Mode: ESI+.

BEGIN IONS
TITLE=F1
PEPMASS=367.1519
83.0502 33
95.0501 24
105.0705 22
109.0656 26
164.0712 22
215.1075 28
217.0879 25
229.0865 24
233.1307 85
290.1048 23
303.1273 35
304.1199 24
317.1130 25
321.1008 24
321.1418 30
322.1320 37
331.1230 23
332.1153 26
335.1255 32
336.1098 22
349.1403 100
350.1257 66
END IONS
Ion formula probably C17H23N2O7+. It comes off at 238 s.
Assigned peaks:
- 350.1257 C17H20NO7+
- 349.1403 C17H21N2O6+
- 336.1098 C16H18NO7+
- 335.1255 C16H19N2O6+
- 332.1153 C17H18NO6+
- 322.1320 C16H20NO6+
- 321.1008 C16H17O7+
- 304.1199 C16H18NO5+
- 290.1048 C15H16NO5+
- 233.1307 C13H17N2O2+
- 229.0865 C14H13O3+
- 217.0879 C13H13O3+
- 215.1075 C14H15O2+
- 164.0712 C9H10NO2+
- 109.0656 C7H9O+
- 105.0705 C8H9+
- 95.0501 C6H7O+
- 83.0502 C5H7O+

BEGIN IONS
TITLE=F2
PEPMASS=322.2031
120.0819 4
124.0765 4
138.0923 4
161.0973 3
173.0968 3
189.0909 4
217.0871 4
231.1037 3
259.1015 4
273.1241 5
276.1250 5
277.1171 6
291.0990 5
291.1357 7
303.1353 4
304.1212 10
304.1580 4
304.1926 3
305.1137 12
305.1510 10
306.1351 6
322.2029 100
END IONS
Ion formula probably C18H28NO4+. It comes off at 238 s.

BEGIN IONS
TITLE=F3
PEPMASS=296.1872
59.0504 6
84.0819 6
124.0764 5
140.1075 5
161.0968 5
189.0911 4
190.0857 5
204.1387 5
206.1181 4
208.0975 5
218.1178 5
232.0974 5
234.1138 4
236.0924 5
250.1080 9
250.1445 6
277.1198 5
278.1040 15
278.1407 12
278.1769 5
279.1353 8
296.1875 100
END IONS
Ion C16H26NO4+, likely [M+H]+ of C16H25NO4; structure open. It comes off at 239 s.
Assigned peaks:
- 296.1875 precursor
- 278.1769 C16H24NO3+
- 250.1445 C14H20NO3+
- 234.1138 C13H16NO3+
- 218.1178 C13H16NO2+
- 208.0975 C11H14NO3+
- 206.1181 C12H16NO2+
- 204.1387 C13H18NO+
- 161.0968 C11H13O+
- 140.1075 C8H14NO+
- 124.0764 C7H10NO+
- 84.0819 C5H10N+
- 59.0504 C3H7O+

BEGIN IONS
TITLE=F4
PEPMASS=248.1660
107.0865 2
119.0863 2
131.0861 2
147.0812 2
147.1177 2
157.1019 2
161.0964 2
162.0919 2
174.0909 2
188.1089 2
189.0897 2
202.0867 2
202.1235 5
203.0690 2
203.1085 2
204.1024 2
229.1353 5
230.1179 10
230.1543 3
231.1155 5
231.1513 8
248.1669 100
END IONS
Ion formula C15H22NO2+; adduct and structure open. It comes off at 239 s.
Assigned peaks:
- 248.1669 precursor
- 230.1543 C15H20NO+
- 204.1024 C12H14NO2+
- 203.1085 C13H15O2+
- 202.1235 C13H16NO+
- 188.1089 C12H14NO+
- 162.0919 C10H12NO+
- 161.0964 C11H13O+
- 157.1019 C12H13+
- 147.1177 C11H15+
- 147.0812 C10H11O+
- 131.0861 C10H11+
- 119.0863 C9H11+
- 107.0865 C8H11+

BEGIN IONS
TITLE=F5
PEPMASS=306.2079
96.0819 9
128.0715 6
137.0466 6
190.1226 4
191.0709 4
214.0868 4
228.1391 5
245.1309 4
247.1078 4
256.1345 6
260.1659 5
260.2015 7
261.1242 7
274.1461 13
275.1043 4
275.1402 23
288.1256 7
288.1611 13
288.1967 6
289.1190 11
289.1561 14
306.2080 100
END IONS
Ion formula probably C18H28NO3+. It comes off at 240 s.

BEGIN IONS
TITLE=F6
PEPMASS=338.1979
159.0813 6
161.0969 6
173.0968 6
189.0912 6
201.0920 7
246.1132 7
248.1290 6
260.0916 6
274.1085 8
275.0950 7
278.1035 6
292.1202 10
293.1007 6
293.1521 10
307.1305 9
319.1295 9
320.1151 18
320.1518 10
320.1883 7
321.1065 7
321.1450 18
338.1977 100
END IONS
Ion formula probably C18H28NO5+. This scan alone may not settle the call. It comes off at 240 s.

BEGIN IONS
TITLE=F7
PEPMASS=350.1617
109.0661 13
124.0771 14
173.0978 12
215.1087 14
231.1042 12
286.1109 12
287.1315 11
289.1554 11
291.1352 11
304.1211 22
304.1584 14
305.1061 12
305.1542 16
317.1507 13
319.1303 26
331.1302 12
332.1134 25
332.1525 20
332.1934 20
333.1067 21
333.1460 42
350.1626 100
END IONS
Ion formula probably C18H24NO6+. This scan alone may not settle the call. It comes off at 240 s.

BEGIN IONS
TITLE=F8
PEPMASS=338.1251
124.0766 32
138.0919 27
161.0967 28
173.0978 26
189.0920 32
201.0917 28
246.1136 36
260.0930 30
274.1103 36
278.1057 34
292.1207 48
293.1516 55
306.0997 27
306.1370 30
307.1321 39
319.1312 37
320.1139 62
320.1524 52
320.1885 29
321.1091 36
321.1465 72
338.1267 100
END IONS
Ion C16H20NO7+, likely [M+H]+ of C16H19NO7; structure open. It comes off at 241 s.
Assigned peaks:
- 338.1267 precursor
- 320.1139 C16H18NO6+
- 306.0997 C15H16NO6+
- 292.1207 C15H18NO5+
- 274.1103 C15H16NO4+
- 260.0930 C14H14NO4+
- 246.1136 C14H16NO3+
- 201.0917 C13H13O2+
- 189.0920 C12H13O2+
- 173.0978 C12H13O+
- 161.0967 C11H13O+
- 138.0919 C8H12NO+
- 124.0766 C7H10NO+

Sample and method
Source given for the study: environmental samples
Method: laboratory 12
Material: algae extract 45% in marine DOM
Extract: PPL solid-phase extraction
Data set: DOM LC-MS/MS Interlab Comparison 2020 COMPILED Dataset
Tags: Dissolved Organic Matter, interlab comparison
